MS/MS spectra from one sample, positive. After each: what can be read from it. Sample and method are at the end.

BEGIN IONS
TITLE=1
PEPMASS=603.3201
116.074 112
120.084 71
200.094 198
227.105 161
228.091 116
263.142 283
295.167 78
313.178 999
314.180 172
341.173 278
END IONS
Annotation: Tentative composition C34H43N4O6+. A better scan would help confirm this. Observed at 274 s.
Peaks: m/z 200.094 C9H14NO4+; m/z 227.105 C10H15N2O4+; m/z 263.142 C14H19N2O3+; m/z 295.167 C15H23N2O4+; m/z 313.178 C15H25N2O5+; m/z 341.173 C16H25N2O6+

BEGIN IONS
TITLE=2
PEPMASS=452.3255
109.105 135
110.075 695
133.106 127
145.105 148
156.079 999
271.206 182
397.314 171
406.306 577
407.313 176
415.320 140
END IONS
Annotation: Unassigned. Observed at 279 s.

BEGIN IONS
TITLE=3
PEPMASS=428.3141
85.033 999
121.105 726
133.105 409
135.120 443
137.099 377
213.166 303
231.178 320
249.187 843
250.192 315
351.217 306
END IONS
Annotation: No annotation. Observed at 308 s.

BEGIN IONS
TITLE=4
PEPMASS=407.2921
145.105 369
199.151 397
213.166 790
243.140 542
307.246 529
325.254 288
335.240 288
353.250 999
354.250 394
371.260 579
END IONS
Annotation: Unknown. Observed at 307 s.

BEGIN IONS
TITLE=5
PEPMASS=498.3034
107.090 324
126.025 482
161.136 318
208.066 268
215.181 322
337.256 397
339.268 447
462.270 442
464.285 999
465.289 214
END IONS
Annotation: No annotation. Observed at 280 s.

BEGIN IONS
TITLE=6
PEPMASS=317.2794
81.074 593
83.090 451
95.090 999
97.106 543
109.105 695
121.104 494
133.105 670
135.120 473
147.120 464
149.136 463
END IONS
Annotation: Unknown. Observed at 337 s.

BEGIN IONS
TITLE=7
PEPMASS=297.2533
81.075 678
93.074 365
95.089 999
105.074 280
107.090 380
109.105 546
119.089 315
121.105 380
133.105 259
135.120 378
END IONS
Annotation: No confident match or formula. Observed at 346 s.

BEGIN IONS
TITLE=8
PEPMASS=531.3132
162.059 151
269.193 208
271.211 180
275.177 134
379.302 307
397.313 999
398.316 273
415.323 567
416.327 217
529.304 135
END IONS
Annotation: Tentative composition C27H48O8P+. A better scan would help confirm this. Observed at 285 s.

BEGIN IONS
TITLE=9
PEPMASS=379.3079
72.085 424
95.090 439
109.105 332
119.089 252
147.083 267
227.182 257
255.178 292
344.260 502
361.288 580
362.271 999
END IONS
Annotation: Unassigned. Observed at 298 s.

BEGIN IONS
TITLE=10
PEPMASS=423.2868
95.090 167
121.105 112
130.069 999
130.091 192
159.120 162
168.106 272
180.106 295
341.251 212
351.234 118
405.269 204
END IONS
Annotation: No annotation. Observed at 319 s.

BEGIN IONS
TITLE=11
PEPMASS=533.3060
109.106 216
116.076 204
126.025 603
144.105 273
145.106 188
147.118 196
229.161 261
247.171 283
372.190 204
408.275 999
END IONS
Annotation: No confident match or formula. Observed at 272 s.

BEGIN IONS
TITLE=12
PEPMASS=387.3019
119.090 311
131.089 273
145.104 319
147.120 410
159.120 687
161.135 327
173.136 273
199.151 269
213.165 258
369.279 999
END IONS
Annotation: No confident match or formula. Observed at 343 s.

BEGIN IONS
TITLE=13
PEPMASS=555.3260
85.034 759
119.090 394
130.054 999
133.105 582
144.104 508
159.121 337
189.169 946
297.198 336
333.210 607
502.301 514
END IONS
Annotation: No annotation. Observed at 317 s.

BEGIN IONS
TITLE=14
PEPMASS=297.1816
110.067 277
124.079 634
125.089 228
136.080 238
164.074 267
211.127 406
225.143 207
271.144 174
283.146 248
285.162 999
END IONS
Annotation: No annotation. Observed at 262 s.

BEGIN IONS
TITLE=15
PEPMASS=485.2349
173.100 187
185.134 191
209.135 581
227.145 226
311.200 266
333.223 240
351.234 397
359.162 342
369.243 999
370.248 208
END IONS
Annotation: Tentative composition C24H38O8P+. Observed at 271 s.

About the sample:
Organism or sample type: Mus musculus
Acquired on: impact
Preparation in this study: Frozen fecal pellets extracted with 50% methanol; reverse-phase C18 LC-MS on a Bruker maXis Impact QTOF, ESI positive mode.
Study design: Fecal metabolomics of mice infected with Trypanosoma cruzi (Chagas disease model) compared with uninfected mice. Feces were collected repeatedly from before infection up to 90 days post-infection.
Material: feces
Method: LC-MS C18 positive ESI, maXis Impact
Extract: 50% methanol
Time: day 64 post-infection
Infection phase: post
Latitude and longitude as deposited: 32.84 N, 117.26 W
Health: Chagas disease (infected)
Treatment: Trypanosoma cruzi infection (CL+Luc)
Accession: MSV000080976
